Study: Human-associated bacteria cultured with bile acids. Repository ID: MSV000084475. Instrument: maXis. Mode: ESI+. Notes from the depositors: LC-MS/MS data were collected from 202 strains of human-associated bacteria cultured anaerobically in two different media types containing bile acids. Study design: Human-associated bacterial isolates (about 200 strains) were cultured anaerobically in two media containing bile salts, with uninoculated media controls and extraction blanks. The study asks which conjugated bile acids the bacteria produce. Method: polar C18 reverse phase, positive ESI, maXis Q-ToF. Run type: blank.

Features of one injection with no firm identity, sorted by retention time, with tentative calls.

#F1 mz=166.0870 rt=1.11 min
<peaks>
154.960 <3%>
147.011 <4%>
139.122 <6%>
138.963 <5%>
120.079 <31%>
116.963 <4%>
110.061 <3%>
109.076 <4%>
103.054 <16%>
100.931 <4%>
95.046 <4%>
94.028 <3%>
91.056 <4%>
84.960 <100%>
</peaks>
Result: Best ion formula, uncertain: C9H12NO2+. This scan alone may not settle the call. Some main peaks are unassigned, so the spectrum may be mixed.

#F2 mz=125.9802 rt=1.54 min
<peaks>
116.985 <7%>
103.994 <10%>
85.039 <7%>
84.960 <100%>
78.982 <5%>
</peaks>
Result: Likely inorganic or metal-containing ion. Confidence 0.65.

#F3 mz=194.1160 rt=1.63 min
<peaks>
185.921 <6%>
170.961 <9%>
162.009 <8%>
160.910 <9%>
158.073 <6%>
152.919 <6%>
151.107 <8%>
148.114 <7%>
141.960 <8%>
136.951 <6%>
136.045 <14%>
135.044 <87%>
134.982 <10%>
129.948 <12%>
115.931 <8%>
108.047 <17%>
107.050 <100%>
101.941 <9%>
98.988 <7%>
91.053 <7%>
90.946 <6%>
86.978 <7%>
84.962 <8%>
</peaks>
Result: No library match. No confident formula.

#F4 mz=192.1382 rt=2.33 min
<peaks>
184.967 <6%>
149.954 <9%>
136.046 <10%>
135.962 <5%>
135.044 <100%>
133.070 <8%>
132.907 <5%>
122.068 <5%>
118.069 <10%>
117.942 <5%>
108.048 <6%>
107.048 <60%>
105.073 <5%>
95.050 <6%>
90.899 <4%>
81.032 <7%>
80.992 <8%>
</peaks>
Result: Ion formula C12H18NO+; adduct and structure open. This scan alone may not settle the call. Some main peaks are unassigned, so the spectrum may be mixed.

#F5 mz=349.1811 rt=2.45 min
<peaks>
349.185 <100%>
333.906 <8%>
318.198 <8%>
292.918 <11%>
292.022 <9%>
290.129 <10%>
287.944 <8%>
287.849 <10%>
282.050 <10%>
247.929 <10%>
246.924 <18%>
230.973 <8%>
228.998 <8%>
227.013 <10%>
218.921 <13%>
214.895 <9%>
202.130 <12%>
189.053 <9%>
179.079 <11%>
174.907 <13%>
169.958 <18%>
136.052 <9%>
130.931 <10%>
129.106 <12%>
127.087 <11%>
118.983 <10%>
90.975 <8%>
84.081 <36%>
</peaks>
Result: Best ion formula, uncertain: C18H23F2N4O+. This scan alone may not settle the call.

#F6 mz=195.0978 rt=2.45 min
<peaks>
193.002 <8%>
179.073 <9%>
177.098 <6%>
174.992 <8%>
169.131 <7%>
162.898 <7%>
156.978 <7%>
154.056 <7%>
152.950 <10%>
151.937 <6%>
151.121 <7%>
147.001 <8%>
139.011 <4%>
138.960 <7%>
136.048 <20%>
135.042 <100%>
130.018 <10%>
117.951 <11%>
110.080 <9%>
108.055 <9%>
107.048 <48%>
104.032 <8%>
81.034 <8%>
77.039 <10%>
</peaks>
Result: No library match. No confident formula. Fragments with one fitting formula: 108.055 C5H6N3+.

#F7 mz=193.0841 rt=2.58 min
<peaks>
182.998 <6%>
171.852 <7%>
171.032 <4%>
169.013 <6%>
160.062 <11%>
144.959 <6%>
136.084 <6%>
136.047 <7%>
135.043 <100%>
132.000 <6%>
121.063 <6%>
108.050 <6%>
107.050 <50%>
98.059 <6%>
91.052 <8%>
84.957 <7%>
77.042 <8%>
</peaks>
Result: Best ion formula, uncertain: C9H14NaO3+. This scan alone may not settle the call.

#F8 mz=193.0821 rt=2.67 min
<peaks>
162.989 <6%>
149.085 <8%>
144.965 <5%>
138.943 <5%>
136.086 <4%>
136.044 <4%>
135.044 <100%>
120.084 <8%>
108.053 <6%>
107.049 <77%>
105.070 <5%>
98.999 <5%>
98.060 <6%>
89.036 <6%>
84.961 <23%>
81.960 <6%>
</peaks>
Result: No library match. No confident formula.
